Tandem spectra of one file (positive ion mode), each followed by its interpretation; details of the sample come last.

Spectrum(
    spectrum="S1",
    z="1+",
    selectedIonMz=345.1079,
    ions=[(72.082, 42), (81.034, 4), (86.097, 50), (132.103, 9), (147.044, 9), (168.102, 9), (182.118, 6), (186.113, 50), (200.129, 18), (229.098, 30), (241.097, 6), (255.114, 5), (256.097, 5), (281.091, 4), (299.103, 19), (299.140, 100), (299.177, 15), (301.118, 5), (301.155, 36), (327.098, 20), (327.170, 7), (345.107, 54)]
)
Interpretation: Mass differences fit H2O to 327.098, CH2O2 to 299.103. Low-mass fragments fit 132.103 C6H14NO2+, 86.097 C5H12N+. Eluted at 551 s.

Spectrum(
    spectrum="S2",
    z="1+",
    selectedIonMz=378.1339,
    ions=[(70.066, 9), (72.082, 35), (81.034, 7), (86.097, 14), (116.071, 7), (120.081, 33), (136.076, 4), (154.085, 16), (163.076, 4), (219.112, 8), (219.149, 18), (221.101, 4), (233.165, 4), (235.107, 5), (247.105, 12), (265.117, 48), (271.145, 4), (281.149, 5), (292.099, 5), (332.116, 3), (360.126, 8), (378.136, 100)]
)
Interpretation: Low-mass fragments fit 136.076 C8H10NO+, 120.081 C8H10N+, 116.071 C5H10NO2+, 86.097 C5H12N+, 81.034 C5H5O+, 72.082 C4H10N+, 70.066 C4H8N+. Eluted at 552 s.

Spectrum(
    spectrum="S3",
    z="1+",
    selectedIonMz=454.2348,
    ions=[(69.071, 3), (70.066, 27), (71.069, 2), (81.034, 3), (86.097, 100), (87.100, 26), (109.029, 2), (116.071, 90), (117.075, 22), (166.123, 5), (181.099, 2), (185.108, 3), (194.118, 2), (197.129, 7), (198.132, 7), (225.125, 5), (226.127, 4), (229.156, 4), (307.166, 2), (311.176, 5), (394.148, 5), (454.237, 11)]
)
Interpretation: Low-mass fragments fit 166.123 C10H16NO+, 116.071 C5H10NO2+, 86.097 C5H12N+, 70.066 C4H8N+. Eluted at 552 s.

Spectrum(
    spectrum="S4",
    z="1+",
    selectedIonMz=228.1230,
    ions=[(70.066, 8, "C4H8N+"), (81.034, 4, "C5H5O+"), (84.045, 2), (86.097, 7, "C5H12N+"), (116.071, 3), (126.092, 4), (151.087, 11), (154.087, 100, "C8H12NO2+"), (155.089, 5), (158.082, 2), (163.941, 3), (182.097, 10), (182.118, 4, "C10H16NO2+"), (183.081, 7), (193.098, 9), (200.108, 5), (200.128, 2), (205.030, 3), (210.112, 4), (211.075, 5), (211.109, 3), (228.124, 35, "precursor")]
)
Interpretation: C11H18NO4+; most likely C11H17NO4 as [M+H]+. No structure assigned. Confidence 0.85. Eluted at 554 s.

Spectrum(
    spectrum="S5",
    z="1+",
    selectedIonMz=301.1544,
    ions=[(70.066, 10, "C4H8N+"), (81.034, 9, "C5H5O+"), (84.081, 9, "C5H10N+"), (86.097, 9, "C5H12N+"), (120.081, 10, "C8H10N+"), (154.087, 61, "C8H12NO2+"), (154.123, 7, "C9H16NO+"), (192.139, 13, "C12H18NO+"), (193.146, 8), (204.042, 9), (238.147, 22, "C16H18N2+•"), (253.098, 17, "C15H13N2O2+"), (254.104, 7), (255.069, 7), (255.173, 13), (265.062, 10), (273.077, 9), (283.075, 13), (283.109, 8), (283.145, 10, "C17H19N2O2+"), (284.093, 8), (301.156, 100, "precursor")]
)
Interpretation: C17H21N2O3+; most likely C17H20N2O3 as [M+H]+. No structure assigned. Confidence 0.86. Eluted at 552 s.

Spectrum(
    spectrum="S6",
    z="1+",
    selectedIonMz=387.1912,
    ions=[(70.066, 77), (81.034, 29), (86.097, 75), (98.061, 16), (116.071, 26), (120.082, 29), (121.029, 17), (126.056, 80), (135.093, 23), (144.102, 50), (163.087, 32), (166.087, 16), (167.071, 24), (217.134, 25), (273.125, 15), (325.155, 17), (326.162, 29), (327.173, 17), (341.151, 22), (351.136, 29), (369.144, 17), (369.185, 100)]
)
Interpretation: Mass differences fit C2H6O to 341.151. Low-mass fragments fit 144.102 C7H14NO2+, 135.093 C8H11N2+, 126.056 C6H8NO2+, 120.082 C8H10N+, 116.071 C5H10NO2+, 98.061 C5H8NO+, 86.097 C5H12N+, 81.034 C5H5O+, 70.066 C4H8N+. Eluted at 552 s.

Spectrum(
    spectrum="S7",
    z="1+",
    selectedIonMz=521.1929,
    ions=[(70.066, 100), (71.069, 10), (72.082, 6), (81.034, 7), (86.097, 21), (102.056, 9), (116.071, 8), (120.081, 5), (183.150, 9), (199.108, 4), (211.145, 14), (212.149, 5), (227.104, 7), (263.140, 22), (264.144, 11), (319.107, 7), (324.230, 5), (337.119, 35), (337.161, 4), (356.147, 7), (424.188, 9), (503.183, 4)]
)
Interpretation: Low-mass fragments fit 116.071 C5H10NO2+, 102.056 C4H8NO2+, 86.097 C5H12N+, 81.034 C5H5O+, 70.066 C4H8N+. Eluted at 552 s.

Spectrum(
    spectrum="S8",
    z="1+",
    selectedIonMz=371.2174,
    ions=[(70.066, 27, "C4H8N+"), (72.081, 17, "C4H10N+"), (81.034, 15, "C5H5O+"), (86.097, 64, "C5H12N+"), (87.100, 14), (110.061, 20, "C6H8NO+"), (112.076, 21, "C6H10NO+"), (116.071, 29, "C5H10NO2+"), (140.071, 60, "C7H10NO2+"), (141.075, 25), (154.087, 41, "C8H12NO2+"), (183.113, 16, "C9H15N2O2+"), (194.118, 34, "C11H16NO2+"), (212.129, 62, "C11H18NO3+"), (227.176, 100, "C12H23N2O2+"), (235.098, 22), (283.058, 16), (312.161, 45), (325.120, 20), (325.214, 28, "C17H29N2O4+"), (335.198, 61, "C18H27N2O4+"), (353.119, 46)]
)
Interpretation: C18H31N2O6+; most likely C18H30N2O6 as [M+H]+. No structure assigned. Confidence 0.81. Eluted at 551 s.

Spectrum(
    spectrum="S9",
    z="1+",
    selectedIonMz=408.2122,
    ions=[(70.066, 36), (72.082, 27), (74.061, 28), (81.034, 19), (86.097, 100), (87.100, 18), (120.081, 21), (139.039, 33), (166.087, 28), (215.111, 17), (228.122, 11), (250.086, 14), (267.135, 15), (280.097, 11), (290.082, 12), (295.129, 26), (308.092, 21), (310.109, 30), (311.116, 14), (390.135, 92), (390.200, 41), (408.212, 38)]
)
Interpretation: Low-mass fragments fit 166.087 C9H12NO2+, 139.039 C7H7O3+, 86.097 C5H12N+, 81.034 C5H5O+, 72.082 C4H10N+. Eluted at 553 s.

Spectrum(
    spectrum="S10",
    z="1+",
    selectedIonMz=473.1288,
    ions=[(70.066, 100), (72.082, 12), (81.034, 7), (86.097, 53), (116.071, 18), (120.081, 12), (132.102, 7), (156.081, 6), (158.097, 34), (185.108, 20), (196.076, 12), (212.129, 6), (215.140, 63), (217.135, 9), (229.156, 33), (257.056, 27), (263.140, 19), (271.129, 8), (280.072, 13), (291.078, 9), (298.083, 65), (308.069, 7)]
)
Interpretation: Low-mass fragments fit 158.097 C11H12N+, 156.081 C11H10N+, 132.102 C6H14NO2+, 120.081 C8H10N+, 116.071 C5H10NO2+, 86.097 C5H12N+, 81.034 C5H5O+, 72.082 C4H10N+, 70.066 C4H8N+. Eluted at 554 s.

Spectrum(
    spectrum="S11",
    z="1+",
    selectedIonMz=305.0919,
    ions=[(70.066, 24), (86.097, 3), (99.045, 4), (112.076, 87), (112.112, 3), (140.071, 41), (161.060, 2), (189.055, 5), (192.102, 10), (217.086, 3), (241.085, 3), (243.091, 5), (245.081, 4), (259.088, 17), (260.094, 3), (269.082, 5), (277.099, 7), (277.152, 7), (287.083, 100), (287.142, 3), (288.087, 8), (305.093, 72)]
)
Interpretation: C18H13N2O3+; most likely C18H12N2O3 as [M+H]+. No structure assigned. Eluted at 552 s.

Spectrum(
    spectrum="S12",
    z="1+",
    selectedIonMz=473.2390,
    ions=[(70.066, 81, "C4H8N+"), (72.081, 8, "C4H10N+"), (81.034, 5, "C5H5O+"), (86.097, 21, "C5H12N+"), (116.071, 17, "C5H10NO2+"), (120.081, 15, "C8H10N+"), (132.102, 5, "C6H14NO2+"), (158.097, 12, "C11H12N+"), (185.107, 6), (213.125, 4), (215.140, 18, "C10H19N2O3+"), (217.134, 31, "C13H17N2O+"), (229.130, 5, "C9H17N4O3+"), (229.156, 100, "C11H21N2O3+"), (245.129, 9, "C14H17N2O2+"), (257.056, 18, "C13H9N2O4+"), (263.139, 4), (280.073, 8), (291.077, 9), (298.084, 44, "C15H12N3O4+"), (306.140, 4), (308.069, 6)]
)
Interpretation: Ion formula probably C24H33N4O6+. This ion alone may not settle the call. Confidence 0.66. Eluted at 552 s.

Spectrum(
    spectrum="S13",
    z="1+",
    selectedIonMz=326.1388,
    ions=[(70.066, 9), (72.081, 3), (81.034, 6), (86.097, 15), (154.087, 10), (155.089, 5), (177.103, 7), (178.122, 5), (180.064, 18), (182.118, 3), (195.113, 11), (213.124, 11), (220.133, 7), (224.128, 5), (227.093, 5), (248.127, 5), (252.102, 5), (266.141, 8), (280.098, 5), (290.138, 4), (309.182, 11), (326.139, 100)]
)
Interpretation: Mass differences fit C2H6O to 280.098. Low-mass fragments fit 154.087 C8H12NO2+, 86.097 C5H12N+, 81.034 C5H5O+, 72.081 C4H10N+. Eluted at 553 s.

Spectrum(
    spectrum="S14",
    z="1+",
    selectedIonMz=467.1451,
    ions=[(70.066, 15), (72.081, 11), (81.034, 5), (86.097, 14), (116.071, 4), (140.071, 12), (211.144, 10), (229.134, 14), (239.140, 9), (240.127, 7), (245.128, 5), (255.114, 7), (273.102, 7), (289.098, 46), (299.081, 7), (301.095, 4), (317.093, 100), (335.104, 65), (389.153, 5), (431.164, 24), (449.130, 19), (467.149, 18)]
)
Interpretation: Mass differences fit C5H8O4 to 335.104. Low-mass fragments fit 140.071 C7H10NO2+, 86.097 C5H12N+, 72.081 C4H10N+, 70.066 C4H8N+. Eluted at 553 s.

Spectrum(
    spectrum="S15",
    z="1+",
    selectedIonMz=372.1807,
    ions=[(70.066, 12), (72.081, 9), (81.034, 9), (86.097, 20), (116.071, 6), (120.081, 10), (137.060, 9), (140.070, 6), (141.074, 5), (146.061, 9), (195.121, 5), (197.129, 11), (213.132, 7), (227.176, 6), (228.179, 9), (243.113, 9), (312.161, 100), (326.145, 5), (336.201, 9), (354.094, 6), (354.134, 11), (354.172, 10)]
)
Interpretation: Mass differences fit C2H4O2 to 312.161. Formula candidates: C21H26NO5+ (58% of fragment height). Top candidate: [M+H]+ of C21H25NO5. If C21H26NO5+: main product ions: 354.172 C21H24NO4+, 312.161 C19H22NO3+, 146.061 C9H8NO+, 140.070 C7H10NO2+, 137.060 C8H9O2+, 120.081 C8H10N+, 116.071 C5H10NO2+, 86.097 C5H12N+, 81.034 C5H5O+, 72.081 C4H10N+, 70.066 C4H8N+. Eluted at 552 s.

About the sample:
Source given for the study: cereal vinegar sediment (food)
MS platform: Q Exactive HF-X
Material: cereal vinegar sediment
Extract: 80% methanol
Method: positive mode, HSS T3, Q Exactive HF-X
Dataset: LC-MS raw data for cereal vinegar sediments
